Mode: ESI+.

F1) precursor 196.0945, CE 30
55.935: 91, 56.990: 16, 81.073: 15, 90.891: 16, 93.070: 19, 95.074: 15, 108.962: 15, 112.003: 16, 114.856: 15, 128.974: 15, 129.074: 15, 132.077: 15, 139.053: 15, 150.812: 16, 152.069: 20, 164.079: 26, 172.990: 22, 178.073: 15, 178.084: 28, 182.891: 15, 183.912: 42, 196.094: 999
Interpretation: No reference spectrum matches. No formula scored well. Mass differences fit H2O to 178.084.

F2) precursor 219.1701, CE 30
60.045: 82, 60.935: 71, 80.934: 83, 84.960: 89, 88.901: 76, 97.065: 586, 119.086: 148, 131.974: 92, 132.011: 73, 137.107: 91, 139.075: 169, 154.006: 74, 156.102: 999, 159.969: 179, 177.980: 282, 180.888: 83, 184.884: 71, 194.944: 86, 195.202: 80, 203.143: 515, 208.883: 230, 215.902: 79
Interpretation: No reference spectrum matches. No formula scored well. By mass alone: 60.045 C2H6NO+.

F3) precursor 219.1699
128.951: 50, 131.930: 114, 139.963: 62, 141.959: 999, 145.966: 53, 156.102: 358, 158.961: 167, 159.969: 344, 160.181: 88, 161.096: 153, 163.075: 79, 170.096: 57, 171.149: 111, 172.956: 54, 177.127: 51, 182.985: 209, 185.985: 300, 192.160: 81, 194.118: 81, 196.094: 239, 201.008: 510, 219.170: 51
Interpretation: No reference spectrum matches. No formula scored well. By mass alone: 171.149 C9H19N2O+.

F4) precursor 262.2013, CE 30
59.050: 58 = C3H7O+, 84.960: 59, 96.081: 39 = C6H10N+, 98.097: 226 = C6H12N+, 114.092: 68 = C6H12NO+, 116.107: 79 = C6H14NO+, 138.128: 34 = C9H16N+, 156.138: 346 = C9H18NO+, 174.149: 827 = C9H20NO2+ loss of C4H8O2, 216.100: 49, 238.916: 51, 244.191: 52 = C13H26NO3+ loss of H2O, 262.201: 999 = precursor
Interpretation: C13H28NO4+; most likely C13H27NO4 as [M+H]+. No structure assigned.

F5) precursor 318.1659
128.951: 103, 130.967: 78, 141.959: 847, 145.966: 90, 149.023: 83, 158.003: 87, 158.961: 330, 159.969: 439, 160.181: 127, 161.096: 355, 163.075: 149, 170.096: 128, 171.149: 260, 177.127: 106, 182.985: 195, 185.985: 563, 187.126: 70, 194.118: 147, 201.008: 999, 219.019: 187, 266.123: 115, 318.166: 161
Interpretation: Composition C13H24N3O6+; not identified further. This scan alone may not settle the call. Some main peaks are unassigned, so the spectrum may be mixed.

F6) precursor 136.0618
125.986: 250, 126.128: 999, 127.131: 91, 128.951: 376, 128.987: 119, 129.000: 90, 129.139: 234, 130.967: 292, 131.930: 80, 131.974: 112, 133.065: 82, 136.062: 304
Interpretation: Best ion formula, uncertain: C5H6N5+. Some main peaks are unassigned, so the spectrum may be mixed.

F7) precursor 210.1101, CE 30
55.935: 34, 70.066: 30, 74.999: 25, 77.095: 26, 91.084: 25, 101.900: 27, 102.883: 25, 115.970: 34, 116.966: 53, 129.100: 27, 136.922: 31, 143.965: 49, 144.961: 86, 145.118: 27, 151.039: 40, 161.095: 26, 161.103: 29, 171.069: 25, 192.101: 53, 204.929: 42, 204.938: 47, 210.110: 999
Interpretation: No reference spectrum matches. No formula scored well. By mass alone: 70.066 C4H8N+. Possible markers: 70.066 (proline immonium).

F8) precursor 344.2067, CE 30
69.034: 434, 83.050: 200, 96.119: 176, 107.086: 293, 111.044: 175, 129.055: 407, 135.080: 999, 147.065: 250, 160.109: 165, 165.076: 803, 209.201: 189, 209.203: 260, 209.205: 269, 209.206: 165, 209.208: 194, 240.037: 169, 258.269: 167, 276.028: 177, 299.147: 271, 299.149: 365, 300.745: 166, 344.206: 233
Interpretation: Best ion formula, uncertain: C17H30NO6+.

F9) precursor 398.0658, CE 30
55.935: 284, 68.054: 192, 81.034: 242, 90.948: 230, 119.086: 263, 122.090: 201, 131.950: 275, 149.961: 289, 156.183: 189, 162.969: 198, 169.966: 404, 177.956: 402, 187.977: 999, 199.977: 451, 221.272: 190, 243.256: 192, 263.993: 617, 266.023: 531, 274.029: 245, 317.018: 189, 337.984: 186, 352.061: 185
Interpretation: Likely inorganic or metal-containing ion. This scan alone may not settle the call.

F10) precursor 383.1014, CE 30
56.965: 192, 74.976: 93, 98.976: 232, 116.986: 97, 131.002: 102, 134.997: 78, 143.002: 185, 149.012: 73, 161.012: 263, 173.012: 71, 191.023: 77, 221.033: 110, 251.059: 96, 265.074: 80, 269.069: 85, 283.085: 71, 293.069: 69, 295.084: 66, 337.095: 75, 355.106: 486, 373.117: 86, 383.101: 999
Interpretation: Probably not a sample metabolite as such: calcium adduct ion, CaC16H23O8+.

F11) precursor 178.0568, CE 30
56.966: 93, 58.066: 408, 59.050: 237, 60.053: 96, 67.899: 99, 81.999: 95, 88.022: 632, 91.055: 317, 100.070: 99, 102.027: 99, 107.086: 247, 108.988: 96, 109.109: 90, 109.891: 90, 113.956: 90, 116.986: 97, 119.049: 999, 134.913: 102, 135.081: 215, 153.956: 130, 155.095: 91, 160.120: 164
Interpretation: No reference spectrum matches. No formula scored well.

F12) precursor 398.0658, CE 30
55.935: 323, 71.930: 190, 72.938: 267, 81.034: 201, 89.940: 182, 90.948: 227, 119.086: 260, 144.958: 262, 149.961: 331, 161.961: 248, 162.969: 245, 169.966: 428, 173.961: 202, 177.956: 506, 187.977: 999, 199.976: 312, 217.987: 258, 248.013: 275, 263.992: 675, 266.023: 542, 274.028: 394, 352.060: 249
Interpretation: Likely inorganic or metal-containing ion.

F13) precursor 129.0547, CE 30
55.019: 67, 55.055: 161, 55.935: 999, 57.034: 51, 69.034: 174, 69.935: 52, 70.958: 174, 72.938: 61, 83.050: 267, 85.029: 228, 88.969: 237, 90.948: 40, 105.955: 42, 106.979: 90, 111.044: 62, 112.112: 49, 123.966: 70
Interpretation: Composition C6H9O3+; not identified further. May be an in-source fragment.

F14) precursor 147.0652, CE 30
55.055: 114 = C4H7+ loss of C2H4O4, 57.034: 94 = C3H5O+ loss of C3H6O3, 69.034: 999 = C4H5O+ loss of C2H6O3, 72.081: 289, 72.938: 130, 73.085: 260, 83.050: 134 = C5H7O+ loss of CH2O2 + H2O, 85.029: 220 = C4H5O2+ loss of C2H6O2, 104.017: 73, 105.032: 91, 119.968: 80, 123.964: 206
Interpretation: C6H11O4+; most likely C6H10O4 as [M+H]+. No structure assigned.
Chance of each structure: Isosorbide, OC1COC2C(O)COC12 as [M+H]+: 0.43; 3,6-anhydro-2-deoxy-beta-d-arabino-hexofuranose, OC1CC2OCC(O)C2O1 as [M+H]+: 0.06; 6,8-dioxabicyclo[3.2.1]octane-3,4-diol, OC1CC2COC(O2)C1O as [M+H]+: 0.04; Glucal, OCC1OC=CC(O)C1O as [M+H]+: 0.04; 1,5-anhydro-glucitol, OCC1OCC(O)C(O)C1O as [M+H-H2O]+: 0.04; other: 0.39

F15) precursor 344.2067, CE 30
57.050: 106, 68.091: 104, 69.034: 304 = C4H5O+, 83.050: 158 = C5H7O+, 87.045: 146 = C4H7O2+, 107.086: 360 = C8H11+, 111.044: 124 = C6H7O2+, 129.055: 432 = C6H9O3+, 135.080: 999 = C9H11O+, 147.065: 282 = C6H11O4+, 160.854: 112, 165.076: 686 = C6H13O5+, 209.202: 150, 209.204: 128, 209.205: 124, 209.206: 111, 209.209: 103, 270.023: 110, 282.896: 104, 299.148: 266, 299.150: 139 = C15H23O6+ loss of C2H7N, 337.185: 102
Interpretation: Best ion formula, uncertain: C17H30NO6+.

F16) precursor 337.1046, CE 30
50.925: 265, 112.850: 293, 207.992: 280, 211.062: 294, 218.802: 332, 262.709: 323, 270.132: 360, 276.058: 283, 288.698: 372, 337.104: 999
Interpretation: Composition C15H22KO6+; not identified further. Another ion of the same compound would help confirm this. Some main peaks are unassigned, so the spectrum may be mixed.

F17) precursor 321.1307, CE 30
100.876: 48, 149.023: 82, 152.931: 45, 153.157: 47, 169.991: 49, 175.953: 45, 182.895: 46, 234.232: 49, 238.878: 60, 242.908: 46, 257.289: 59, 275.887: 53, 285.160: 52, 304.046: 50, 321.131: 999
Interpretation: Composition C15H22NaO6+; not identified further. Another ion of the same compound would help confirm this.

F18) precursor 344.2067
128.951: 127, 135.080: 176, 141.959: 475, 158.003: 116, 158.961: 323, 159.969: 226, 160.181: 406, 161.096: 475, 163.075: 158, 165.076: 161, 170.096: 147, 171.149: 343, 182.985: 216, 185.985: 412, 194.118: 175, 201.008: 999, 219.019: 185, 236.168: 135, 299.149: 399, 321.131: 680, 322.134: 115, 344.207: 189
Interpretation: Probably not a sample metabolite as such: calcium adduct ion, CaC12H33N4O3Na+.

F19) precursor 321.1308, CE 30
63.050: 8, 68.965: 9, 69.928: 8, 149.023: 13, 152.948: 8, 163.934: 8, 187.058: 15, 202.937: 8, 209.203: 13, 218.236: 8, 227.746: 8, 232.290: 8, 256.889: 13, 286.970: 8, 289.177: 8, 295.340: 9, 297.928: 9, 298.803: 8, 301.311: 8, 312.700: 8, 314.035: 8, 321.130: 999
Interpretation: Composition C15H22NaO6+; not identified further. Another ion of the same compound would help confirm this.

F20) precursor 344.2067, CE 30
57.028: 116, 67.908: 130, 69.034: 329 = C4H5O+, 95.000: 126 = C4HNO2+•, 105.906: 124, 107.086: 279 = C8H11+, 111.044: 138 = C6H7O2+, 119.086: 141 = C9H11+, 129.055: 315 = C6H9O3+, 135.080: 999 = C9H11O+, 147.065: 219 = C6H11O4+, 165.076: 539 = C6H13O5+, 181.008: 129, 211.030: 120, 279.874: 119, 281.716: 117, 288.735: 122, 294.872: 132, 299.148: 256, 299.150: 192 = C15H23O6+ loss of C2H7N, 327.126: 126, 328.881: 127
Interpretation: Best ion formula, uncertain: C17H30NO6+.

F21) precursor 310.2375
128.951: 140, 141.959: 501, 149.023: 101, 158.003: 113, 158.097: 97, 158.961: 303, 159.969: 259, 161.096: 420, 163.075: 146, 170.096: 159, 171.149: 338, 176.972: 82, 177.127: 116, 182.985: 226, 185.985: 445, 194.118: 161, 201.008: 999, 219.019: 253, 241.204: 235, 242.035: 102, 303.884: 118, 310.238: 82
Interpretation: Composition C18H32NO3+; not identified further. This scan alone may not settle the call. Some main peaks are unassigned, so the spectrum may be mixed.

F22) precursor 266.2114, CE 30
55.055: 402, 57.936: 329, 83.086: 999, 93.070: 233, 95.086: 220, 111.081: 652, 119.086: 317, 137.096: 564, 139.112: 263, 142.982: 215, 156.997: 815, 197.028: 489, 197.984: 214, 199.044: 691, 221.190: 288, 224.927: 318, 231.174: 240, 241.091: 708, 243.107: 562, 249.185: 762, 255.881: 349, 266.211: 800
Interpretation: Composition C16H28NO2+; not identified further.
